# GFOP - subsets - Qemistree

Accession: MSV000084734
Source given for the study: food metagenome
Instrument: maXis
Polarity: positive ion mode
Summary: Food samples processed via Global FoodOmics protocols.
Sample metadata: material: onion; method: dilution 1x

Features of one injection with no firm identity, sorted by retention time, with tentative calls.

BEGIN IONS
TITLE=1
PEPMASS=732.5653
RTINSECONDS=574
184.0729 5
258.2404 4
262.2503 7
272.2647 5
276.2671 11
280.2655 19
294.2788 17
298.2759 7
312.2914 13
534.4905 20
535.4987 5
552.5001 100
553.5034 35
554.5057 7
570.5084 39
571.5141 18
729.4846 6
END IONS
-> C40H78NO10+; most likely C40H77NO10 as [M+H]+. No structure assigned. Class: Sphingolipids. (p = 0.89).
Peaks:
- 294.2788: C19H36NO+
- 298.2759: C18H36NO2+
- 312.2914: C19H38NO2+
- 534.4905: C34H64NO3+
- 552.5001: C34H66NO4+
- 570.5084: C34H68NO5+

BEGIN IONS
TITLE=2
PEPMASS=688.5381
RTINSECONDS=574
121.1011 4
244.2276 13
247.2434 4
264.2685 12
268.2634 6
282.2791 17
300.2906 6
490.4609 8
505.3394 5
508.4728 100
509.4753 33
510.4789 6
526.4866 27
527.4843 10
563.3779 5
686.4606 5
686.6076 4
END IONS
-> A weak lead: HexCer 32:1;O3, C38H73NO9, [M+H]+. (p = 0.53).
Peaks:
- 121.1011: C9H13+
- 244.2276: C14H30NO2+
- 247.2434: C18H31+
- 264.2685: C18H34N+
- 268.2634: C17H34NO+
- 282.2791: C18H36NO+
- 300.2906: C18H38NO2+
- 490.4609: C32H60NO2+
- 505.3394: C26H49O9+
- 508.4728: C32H62NO3+
- 527.4843: C36H63O2+

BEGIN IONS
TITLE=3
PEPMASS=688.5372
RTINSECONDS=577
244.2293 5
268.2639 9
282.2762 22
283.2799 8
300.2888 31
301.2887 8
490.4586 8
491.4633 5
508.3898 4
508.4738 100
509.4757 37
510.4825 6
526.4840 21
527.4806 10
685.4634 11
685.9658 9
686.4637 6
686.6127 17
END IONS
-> A weak lead: HexCer 32:1;O3, C38H73NO9, [M+H]+. (p = 0.53).
Peaks:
- 268.2639: C17H34NO+
- 300.2888: C18H38NO2+
- 301.2887: C22H37+
- 491.4633: C36H59+
- 508.4738: C32H62NO3+
- 526.4840: C32H64NO4+
- 527.4806: C36H63O2+

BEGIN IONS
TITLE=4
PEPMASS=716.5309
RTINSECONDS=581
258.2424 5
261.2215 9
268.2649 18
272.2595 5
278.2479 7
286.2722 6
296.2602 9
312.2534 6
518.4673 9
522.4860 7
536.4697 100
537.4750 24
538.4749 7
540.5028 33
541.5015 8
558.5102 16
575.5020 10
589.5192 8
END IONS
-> A weak lead: HexCer 33:2;O4, C39H73NO10, [M+H]+. (p = 0.60).
Peaks:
- 258.2424: C15H32NO2+
- 261.2215: C18H29O+
- 268.2649: C17H34NO+
- 272.2595: C16H34NO2+
- 278.2479: C18H32NO+
- 296.2602: C18H34NO2+
- 312.2534: C18H34NO3+
- 522.4860: C33H64NO3+
- 536.4697: C33H62NO4+
- 558.5102: C33H68NO5+
- 575.5020: C37H67O4+
- 589.5192: C38H69O4+

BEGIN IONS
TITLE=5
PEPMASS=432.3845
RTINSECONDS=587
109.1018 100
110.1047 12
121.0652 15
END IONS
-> Composition C28H50NO2+; not identified further. Class: Phenols. A better scan would help confirm this. (p = 0.98).
Peaks:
- 109.1018: C8H13+
- 121.0652: C8H9O+

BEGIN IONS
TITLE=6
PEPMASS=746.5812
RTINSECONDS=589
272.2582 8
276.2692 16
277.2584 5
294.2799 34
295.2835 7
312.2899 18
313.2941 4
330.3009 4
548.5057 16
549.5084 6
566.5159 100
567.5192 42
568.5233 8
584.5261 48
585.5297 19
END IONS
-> A weak lead: HexCer 35:1;O4, C41H79NO10, [M+H]+. (p = 0.53).
Peaks:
- 272.2582: C16H34NO2+
- 276.2692: C19H34N+
- 294.2799: C19H36NO+
- 312.2899: C19H38NO2+
- 330.3009: C19H40NO3+
- 548.5057: C35H66NO3+
- 566.5159: C35H68NO4+
- 584.5261: C35H70NO5+

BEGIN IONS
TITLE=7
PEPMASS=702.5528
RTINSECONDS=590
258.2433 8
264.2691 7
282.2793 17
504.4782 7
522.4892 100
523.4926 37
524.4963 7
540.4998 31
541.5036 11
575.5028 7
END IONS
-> A weak lead: HexCer 33:1;O3, C39H75NO9, [M+H]+. (p = 0.58).
Peaks:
- 258.2433: C15H32NO2+
- 264.2691: C18H34N+
- 282.2793: C18H36NO+
- 504.4782: C33H62NO2+
- 522.4892: C33H64NO3+
- 540.4998: C33H66NO4+
- 575.5028: C37H67O4+

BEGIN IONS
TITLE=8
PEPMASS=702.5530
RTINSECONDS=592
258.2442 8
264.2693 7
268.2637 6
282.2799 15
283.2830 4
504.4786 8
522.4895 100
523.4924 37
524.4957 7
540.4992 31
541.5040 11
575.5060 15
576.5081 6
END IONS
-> Best ion formula, uncertain: C39H76NO9+. (p = 0.87).
Peaks:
- 258.2442: C15H32NO2+
- 264.2693: C18H34N+
- 268.2637: C17H34NO+
- 282.2799: C18H36NO+
- 504.4786: C33H62NO2+
- 522.4895: C33H64NO3+
- 540.4992: C33H66NO4+
- 575.5060: C37H67O4+

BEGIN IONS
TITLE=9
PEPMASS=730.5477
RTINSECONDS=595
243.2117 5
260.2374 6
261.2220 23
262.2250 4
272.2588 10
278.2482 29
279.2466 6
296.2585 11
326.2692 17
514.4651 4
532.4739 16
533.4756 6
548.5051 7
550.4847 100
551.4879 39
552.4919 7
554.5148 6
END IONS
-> C40H76NO10+; most likely C40H75NO10 as [M+H]+. No structure assigned. (p = 0.98).
Peaks:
- 243.2117: C18H27+
- 260.2374: C18H30N+
- 261.2220: C18H29O+
- 272.2588: C16H34NO2+
- 278.2482: C18H32NO+
- 296.2585: C18H34NO2+
- 326.2692: C19H36NO3+
- 532.4739: C34H62NO3+
- 548.5051: C35H66NO3+
- 550.4847: C34H64NO4+
- 554.5148: C34H68NO4+

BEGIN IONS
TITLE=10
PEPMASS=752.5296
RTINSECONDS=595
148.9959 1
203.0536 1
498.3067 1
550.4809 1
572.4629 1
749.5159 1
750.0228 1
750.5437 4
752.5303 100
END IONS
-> Composition C40H75NNaO10+; not identified further. This ion alone may not settle the call.

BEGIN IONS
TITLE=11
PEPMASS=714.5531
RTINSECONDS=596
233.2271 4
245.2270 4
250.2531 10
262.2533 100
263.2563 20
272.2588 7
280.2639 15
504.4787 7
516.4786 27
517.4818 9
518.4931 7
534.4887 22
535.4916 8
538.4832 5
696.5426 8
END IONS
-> A weak lead: HexCer 34:2;O3, C40H75NO9, [M+H]+. (p = 0.53).
Peaks:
- 233.2271: C17H29+
- 245.2270: C18H29+
- 250.2531: C17H32N+
- 262.2533: C18H32N+
- 272.2588: C16H34NO2+
- 280.2639: C18H34NO+
- 504.4787: C33H62NO2+
- 516.4786: C34H62NO2+
- 518.4931: C34H64NO2+
- 534.4887: C34H64NO3+
- 538.4832: C33H64NO4+
- 696.5426: C40H74NO8+ loss of H2O

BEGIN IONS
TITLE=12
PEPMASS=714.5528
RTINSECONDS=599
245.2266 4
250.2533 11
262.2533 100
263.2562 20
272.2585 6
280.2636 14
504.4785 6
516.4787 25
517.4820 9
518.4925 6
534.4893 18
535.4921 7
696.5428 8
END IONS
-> A weak lead: HexCer 34:2;O3, C40H75NO9, [M+H]+. (p = 0.53).
Peaks:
- 245.2266: C18H29+
- 250.2533: C17H32N+
- 262.2533: C18H32N+
- 272.2585: C16H34NO2+
- 280.2636: C18H34NO+
- 504.4785: C33H62NO2+
- 516.4787: C34H62NO2+
- 518.4925: C34H64NO2+
- 534.4893: C34H64NO3+
- 696.5428: C40H74NO8+ loss of H2O

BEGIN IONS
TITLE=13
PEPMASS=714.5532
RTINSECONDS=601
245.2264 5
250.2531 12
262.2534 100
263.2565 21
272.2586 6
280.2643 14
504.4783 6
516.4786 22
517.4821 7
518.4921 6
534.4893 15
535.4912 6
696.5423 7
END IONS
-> A weak lead: HexCer 34:2;O3, C40H75NO9, [M+H]+. (p = 0.53).
Peaks:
- 245.2264: C18H29+
- 250.2531: C17H32N+
- 262.2534: C18H32N+
- 272.2586: C16H34NO2+
- 280.2643: C18H34NO+
- 504.4783: C33H62NO2+
- 516.4786: C34H62NO2+
- 518.4921: C34H64NO2+
- 534.4893: C34H64NO3+
- 696.5423: C40H74NO8+ loss of H2O

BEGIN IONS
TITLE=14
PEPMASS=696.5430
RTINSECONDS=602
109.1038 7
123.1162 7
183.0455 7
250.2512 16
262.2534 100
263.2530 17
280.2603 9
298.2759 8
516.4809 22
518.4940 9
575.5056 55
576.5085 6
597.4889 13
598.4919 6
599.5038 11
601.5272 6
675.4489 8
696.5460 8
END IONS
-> A weak lead: HexCer 34:3;O2, C40H73NO8, [M+H]+. (p = 0.58).
Peaks:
- 123.1162: C9H15+
- 262.2534: C18H32N+
- 518.4940: C34H64NO2+
- 575.5056: C37H67O4+
- 597.4889: C39H65O4+ loss of CH9NO4
- 599.5038: C39H67O4+ loss of CH7NO4
- 696.5460: C40H74NO8+ precursor

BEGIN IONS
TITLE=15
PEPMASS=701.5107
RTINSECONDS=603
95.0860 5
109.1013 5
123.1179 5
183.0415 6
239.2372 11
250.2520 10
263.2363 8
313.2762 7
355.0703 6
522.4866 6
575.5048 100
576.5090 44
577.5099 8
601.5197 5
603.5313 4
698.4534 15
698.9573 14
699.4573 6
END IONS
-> Tentatively 1-palmitoyl-2-linoleoyl-glycero-3-phosphoethanol, CCCCCC=CCC=CCCCCCCCC(=O)OC(COC(=O)CCCCCCCCCCCCCCC)COP(=O)(O)OCC or a related isomer (C39H73O8P, [M+H]+). Class: Glycerophospholipids. (p = 0.53).
Peaks:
- 95.0860: C7H11+
- 109.1013: C8H13+
- 183.0415: C5H12O5P+
- 239.2372: C16H31O+
- 263.2363: C18H31O+
- 575.5048: C37H67O4+
- 601.5197: C39H69O4+ loss of H5O4P
Chance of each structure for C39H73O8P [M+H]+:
- 1-palmitoyl-2-linoleoyl-glycero-3-phosphoethanol, CCCCCC=CCC=CCCCCCCCC(=O)OC(COC(=O)CCCCCCCCCCCCCCC)COP(=O)(O)OCC, p=53%
- CCCCCC=CCC=CCCCCCCCC(=O)OCC(COP(=O)(O)OCC)OC(=O)CCCCCCCCCCCCCCC, p=13%
- CCCCCC=CCC=CCCCCCCCC(=O)OC(COC(=O)C(C)CCCCCCCCCCCCC)COP(=O)(O)OCC, p=3%
- other, p=31%

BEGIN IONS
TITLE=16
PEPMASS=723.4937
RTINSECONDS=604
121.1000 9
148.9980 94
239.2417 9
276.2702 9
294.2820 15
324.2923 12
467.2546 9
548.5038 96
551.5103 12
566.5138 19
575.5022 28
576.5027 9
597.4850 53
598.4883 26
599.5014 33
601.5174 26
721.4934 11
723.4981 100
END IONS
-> [M+Na]+ of C39H73O8P; probably 1-palmitoyl-2-linoleoyl-glycero-3-phosphoethanol, CCCCCC=CCC=CCCCCCCCC(=O)OC(COC(=O)CCCCCCCCCCCCCCC)COP(=O)(O)OCC or a near isomer. Class: Glycerophospholipids. (p = 0.76).
Peaks:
- 148.9980: C2H7NaO4P+
- 467.2546: C23H41NaO6P+
- 599.5014: C37H68NaO4+
- 601.5174: C37H70NaO4+
Chance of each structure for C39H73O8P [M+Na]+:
- 1-palmitoyl-2-linoleoyl-glycero-3-phosphoethanol, CCCCCC=CCC=CCCCCCCCC(=O)OC(COC(=O)CCCCCCCCCCCCCCC)COP(=O)(O)OCC, p=21%
- CCCCC=CCC=CCCCCCCCC(=O)OC(COC(=O)CCCCCCCCCCCCCCCC)COP(=O)(O)OCC, p=16%
- CCCC=CCC=CCCCCCCCC(=O)OC(COC(=O)CCCCCCCCCCCCCCCCC)COP(=O)(O)OCC, p=14%
- CCCCCC=CCC=CCCCCCCCC(=O)OC(COC(=O)C(C)CCCCCCCCCCCCC)COP(=O)(O)OCC, p=11%
- other, p=38%

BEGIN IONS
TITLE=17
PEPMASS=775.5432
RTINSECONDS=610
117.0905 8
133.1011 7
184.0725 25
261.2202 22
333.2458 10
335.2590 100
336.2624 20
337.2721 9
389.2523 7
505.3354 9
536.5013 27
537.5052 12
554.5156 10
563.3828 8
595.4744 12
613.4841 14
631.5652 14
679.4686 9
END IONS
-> By mass alone: 133.1011 C10H13+.

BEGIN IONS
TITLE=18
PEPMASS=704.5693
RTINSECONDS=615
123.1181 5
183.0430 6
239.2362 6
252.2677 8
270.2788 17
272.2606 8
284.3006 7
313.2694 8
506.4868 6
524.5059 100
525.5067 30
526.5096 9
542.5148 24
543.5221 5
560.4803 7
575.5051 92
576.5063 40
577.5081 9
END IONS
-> C39H78NO9+; most likely C39H77NO9 as [M+H]+. No structure assigned. (p = 0.80).
Peaks:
- 239.2362: C16H31O+
- 252.2677: C17H34N+
- 270.2788: C17H36NO+
- 524.5059: C33H66NO3+
- 542.5148: C33H68NO4+
- 575.5051: C37H67O4+

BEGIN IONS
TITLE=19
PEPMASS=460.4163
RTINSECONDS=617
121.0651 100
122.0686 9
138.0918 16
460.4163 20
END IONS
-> [M+H]+ of C30H53NO2; probably N-Docosanoyltyramine, CCCCCCCCCCCCCCCCCCCCCC(=O)NCCc1ccc(O)cc1 or a near isomer. Class: Phenols. (p = 0.83).
Peaks:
- 121.0651: C8H9O+
- 138.0918: C8H12NO+
- 460.4163: C30H54NO2+ precursor
Chance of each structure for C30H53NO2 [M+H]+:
- N-Docosanoyltyramine, CCCCCCCCCCCCCCCCCCCCCC(=O)NCCc1ccc(O)cc1, p=50%
- other, p=50%

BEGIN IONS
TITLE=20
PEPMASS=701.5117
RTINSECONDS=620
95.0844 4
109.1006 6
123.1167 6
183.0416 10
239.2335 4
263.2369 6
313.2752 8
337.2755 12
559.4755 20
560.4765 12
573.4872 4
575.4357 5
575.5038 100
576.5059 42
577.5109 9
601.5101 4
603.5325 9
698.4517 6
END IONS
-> Tentatively CCCCCC=CCC=CCCCCCCCC(=O)OCC(COP(=O)(O)OCC)OC(=O)CCCCCCCCCCCCCCC or a related isomer (C39H73O8P, [M+H]+). Class: Glycerophospholipids. A better scan would help confirm this. (p = 0.52).
Peaks:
- 109.1006: C8H13+
- 123.1167: C9H15+
- 183.0416: C5H12O5P+
- 263.2369: C18H31O+
- 313.2752: C19H37O3+
- 337.2755: C21H37O3+
- 559.4755: C36H63O4+
- 573.4872: C37H65O4+
- 575.5038: C37H67O4+
- 603.5325: C39H71O4+ loss of H3PO4
Chance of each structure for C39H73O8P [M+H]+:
- 1-palmitoyl-2-linoleoyl-glycero-3-phosphoethanol, CCCCCC=CCC=CCCCCCCCC(=O)OC(COC(=O)CCCCCCCCCCCCCCC)COP(=O)(O)OCC, p=30%
- CCCCCC=CCC=CCCCCCCCC(=O)OCC(COP(=O)(O)OCC)OC(=O)CCCCCCCCCCCCCCC, p=13%
- other, p=57%

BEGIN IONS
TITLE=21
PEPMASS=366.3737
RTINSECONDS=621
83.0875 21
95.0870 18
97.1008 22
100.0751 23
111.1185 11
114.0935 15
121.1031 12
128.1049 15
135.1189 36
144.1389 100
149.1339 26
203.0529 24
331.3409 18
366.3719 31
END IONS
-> Composition C24H48NO+; not identified further. A better scan would help confirm this.

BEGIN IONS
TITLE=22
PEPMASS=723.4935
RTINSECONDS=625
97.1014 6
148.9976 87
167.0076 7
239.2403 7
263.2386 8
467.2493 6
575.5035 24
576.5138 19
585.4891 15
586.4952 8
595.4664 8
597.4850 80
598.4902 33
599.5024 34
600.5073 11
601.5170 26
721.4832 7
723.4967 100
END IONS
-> Tentatively CCCCCC=CCC=CCCCCCCCC(=O)OCC(COP(=O)(O)OCC)OC(=O)CCCCCCCCCCCCCCC or a related isomer (C39H73O8P, [M+Na]+). (p = 0.52).
Peaks:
- 97.1014: C7H13+
- 148.9976: C2H7NaO4P+
- 167.0076: C2H9NaO5P+
- 576.5138: C37H68O4+•
- 585.4891: C38H65O4+
- 599.5024: C37H68NaO4+
- 601.5170: C37H70NaO4+
- 723.4967: C39H73NaO8P+ precursor
Chance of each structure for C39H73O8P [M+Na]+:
- 1-palmitoyl-2-linoleoyl-glycero-3-phosphoethanol, CCCCCC=CCC=CCCCCCCCC(=O)OC(COC(=O)CCCCCCCCCCCCCCC)COP(=O)(O)OCC, p=30%
- CCCCCC=CCC=CCCCCCCCC(=O)OCC(COP(=O)(O)OCC)OC(=O)CCCCCCCCCCCCCCC, p=20%
- CCCCCC=CCC=CCCCCCCCC(=O)OC(COC(=O)C(C)CCCCCCCCCCCCC)COP(=O)(O)OCC, p=4%
- other, p=46%

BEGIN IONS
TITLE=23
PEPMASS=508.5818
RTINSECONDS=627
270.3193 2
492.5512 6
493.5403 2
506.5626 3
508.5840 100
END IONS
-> Best ion formula, uncertain: C35H74N+.

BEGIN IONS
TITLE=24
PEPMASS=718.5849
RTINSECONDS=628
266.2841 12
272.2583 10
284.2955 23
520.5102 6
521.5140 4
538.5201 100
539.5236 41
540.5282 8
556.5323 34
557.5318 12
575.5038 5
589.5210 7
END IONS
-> Probably HexCer 34:0;O3, C40H79NO9, as [M+H]+. (p = 0.76).
Peaks:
- 266.2841: C18H36N+
- 272.2583: C16H34NO2+
- 284.2955: C18H38NO+
- 520.5102: C34H66NO2+
- 538.5201: C34H68NO3+
- 556.5323: C34H70NO4+
- 557.5318: C38H69O2+
- 575.5038: C37H67O4+
- 589.5210: C38H69O4+

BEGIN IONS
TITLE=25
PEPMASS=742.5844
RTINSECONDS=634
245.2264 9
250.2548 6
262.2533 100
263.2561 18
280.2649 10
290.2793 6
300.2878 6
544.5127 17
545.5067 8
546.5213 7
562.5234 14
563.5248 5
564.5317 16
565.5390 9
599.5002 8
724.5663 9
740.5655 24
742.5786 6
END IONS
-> Probably HexCer 36:2;O3, C42H79NO9, as [M+H]+. A better scan would help confirm this. (p = 0.86).
Peaks:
- 245.2264: C18H29+
- 262.2533: C18H32N+
- 280.2649: C18H34NO+
- 545.5067: C40H65+
- 742.5786: C42H80NO9+ precursor
